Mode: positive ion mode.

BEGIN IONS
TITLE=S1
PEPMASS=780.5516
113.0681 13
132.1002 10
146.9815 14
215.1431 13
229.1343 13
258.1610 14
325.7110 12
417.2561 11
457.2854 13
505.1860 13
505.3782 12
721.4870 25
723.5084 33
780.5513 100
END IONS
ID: Best ion formula, uncertain: C44H79NO8P+. Eluted at 690 s.

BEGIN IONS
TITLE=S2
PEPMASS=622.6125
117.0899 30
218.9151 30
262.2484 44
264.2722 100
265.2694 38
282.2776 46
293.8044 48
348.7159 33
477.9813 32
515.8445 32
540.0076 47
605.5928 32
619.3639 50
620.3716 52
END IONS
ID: Best ion formula, uncertain: C40H80NO3+. Eluted at 705 s.

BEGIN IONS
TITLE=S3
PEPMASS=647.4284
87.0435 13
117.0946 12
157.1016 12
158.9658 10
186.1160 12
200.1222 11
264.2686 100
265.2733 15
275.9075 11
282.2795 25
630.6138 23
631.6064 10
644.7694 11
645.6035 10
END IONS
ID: Fragments with one fitting formula: 157.1016 C12H13+, 87.0435 C4H7O2+. Eluted at 730 s.

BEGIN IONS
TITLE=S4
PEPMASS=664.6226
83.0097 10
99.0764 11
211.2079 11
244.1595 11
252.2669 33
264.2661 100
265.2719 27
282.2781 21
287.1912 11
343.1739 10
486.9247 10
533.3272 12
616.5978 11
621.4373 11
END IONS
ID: Best ion formula, uncertain: C42H82NO4+. Eluted at 769 s.

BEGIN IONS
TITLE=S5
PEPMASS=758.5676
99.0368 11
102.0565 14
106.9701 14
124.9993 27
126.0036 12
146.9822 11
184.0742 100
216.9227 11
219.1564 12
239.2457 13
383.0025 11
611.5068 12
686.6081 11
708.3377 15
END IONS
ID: Likely formula C42H80NO8P ([M+H]+, ion C42H81NO8P+). Eluted at 766 s.

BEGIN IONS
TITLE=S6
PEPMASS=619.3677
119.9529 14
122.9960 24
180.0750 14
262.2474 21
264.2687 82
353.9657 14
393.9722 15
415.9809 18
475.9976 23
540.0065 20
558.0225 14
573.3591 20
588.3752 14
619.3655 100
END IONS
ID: Losses from the precursor: CH2O2 to 573.3591. Eluted at 706 s.

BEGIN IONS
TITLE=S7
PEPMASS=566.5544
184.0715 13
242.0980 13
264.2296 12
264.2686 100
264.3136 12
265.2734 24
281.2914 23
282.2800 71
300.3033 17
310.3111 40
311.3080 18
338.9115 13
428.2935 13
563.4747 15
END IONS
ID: The ion is C36H72NO3+. This scan alone may not settle the call. Eluted at 692 s.

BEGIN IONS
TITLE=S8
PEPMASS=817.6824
104.1061 4 C5H14NO+
156.0446 5 C10H6NO+
157.0992 4
184.0732 100 C5H15NO4P+
184.2362 4
185.0759 11
186.0782 4
223.8960 5
286.8340 4
476.7707 6
634.5849 5 C37H81NO4P+ loss of C9H13NO3
674.6210 5 C40H85NO4P+ loss of C6H9NO3
675.6261 5
815.7089 6
END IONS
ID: Best ion formula, uncertain: C46H94N2O7P+. Confidence 0.74. Eluted at 799 s.

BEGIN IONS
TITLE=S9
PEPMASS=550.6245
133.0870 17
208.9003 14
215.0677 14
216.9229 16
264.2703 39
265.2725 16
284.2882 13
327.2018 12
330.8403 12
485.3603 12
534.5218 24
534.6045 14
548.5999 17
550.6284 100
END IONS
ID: Best ion formula, uncertain: C38H80N+. This scan alone may not settle the call. Some main peaks are unassigned, so the spectrum may be mixed. Eluted at 702 s.

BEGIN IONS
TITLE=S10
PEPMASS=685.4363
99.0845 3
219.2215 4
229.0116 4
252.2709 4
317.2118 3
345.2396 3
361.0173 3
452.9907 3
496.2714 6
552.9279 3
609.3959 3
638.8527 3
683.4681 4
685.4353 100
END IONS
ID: The ion is C42H63NaO4P+. Another ion of the same compound would help confirm this. Eluted at 774 s.

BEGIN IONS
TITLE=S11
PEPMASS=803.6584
109.1044 17
184.0736 100 C5H15NO4P+
185.0737 9
186.0843 8
314.8471 9
458.6768 9
594.5926 8
605.5341 14
619.5008 8
644.2640 10
661.6131 31
662.6142 27
663.6490 9
803.6544 12 precursor
END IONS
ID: Likely formula C45H91N2O7P ([M+H]+, ion C45H92N2O7P+). This scan alone may not settle the call. Confidence 0.75. Eluted at 799 s.

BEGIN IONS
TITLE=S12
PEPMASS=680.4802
215.1553 15
265.2685 12
495.2672 81 C30H40O4P+ loss of C12H27N
496.2693 15
551.3269 100 C34H48O4P+ loss of C8H19N
552.3292 15
607.3911 26 C38H56O4P+ loss of C4H11N
608.3956 26
663.4532 27 C42H64O4P+ loss of NH3
664.4450 17 C41H63NO4P+ loss of CH4
665.4583 22
677.4149 26
677.9498 14
678.4151 14
END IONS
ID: Best ion formula, uncertain: C42H67NO4P+. Likely class: Organic phosphoric acids and derivatives. Confidence 0.57. Eluted at 775 s.

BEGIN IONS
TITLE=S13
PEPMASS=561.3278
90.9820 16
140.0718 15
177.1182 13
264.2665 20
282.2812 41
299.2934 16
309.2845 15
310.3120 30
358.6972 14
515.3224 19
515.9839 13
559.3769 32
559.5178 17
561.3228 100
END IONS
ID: Losses from the precursor: CH2O2 to 515.3224. Fragments with one fitting formula: 140.0718 C7H10NO2+. Eluted at 687 s.

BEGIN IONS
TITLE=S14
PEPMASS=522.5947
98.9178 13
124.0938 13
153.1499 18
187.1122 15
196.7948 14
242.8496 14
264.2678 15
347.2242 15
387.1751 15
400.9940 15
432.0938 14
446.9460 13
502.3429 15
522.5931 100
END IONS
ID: Best ion formula, uncertain: C36H76N+. This scan alone may not settle the call. Some main peaks are unassigned, so the spectrum may be mixed. Eluted at 779 s.

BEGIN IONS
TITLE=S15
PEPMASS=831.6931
79.8776 5
87.0457 5
95.0850 5 C7H11+
104.1050 5
162.9684 5
184.0737 100 C5H15NO4P+
185.0745 10
313.2690 4
465.3682 4 C25H54O5P+
511.8119 5
604.5516 4
687.6271 5
689.6374 4
831.6862 11 precursor
END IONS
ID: Likely formula C47H95N2O7P ([M+H]+, ion C47H96N2O7P+). Confidence 0.74. Eluted at 796 s.

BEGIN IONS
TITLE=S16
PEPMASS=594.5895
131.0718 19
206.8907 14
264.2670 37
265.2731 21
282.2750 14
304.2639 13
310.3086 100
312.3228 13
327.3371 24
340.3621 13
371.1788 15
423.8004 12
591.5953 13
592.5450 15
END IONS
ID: Tentative formulas, best first: C37H76N3O2+ (score 0.22, explains 47%). Eluted at 767 s.

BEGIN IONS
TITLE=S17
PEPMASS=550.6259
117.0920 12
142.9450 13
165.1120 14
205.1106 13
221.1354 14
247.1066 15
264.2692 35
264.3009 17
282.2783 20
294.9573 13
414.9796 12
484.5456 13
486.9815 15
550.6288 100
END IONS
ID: Best ion formula, uncertain: C38H80N+. This scan alone may not settle the call. Some main peaks are unassigned, so the spectrum may be mixed. Eluted at 731 s.

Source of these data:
Acquired on: maXis
Study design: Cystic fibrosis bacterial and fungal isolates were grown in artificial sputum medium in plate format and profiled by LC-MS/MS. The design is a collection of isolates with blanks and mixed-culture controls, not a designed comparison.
Run type: blank
Study: CF Strains ASM Media
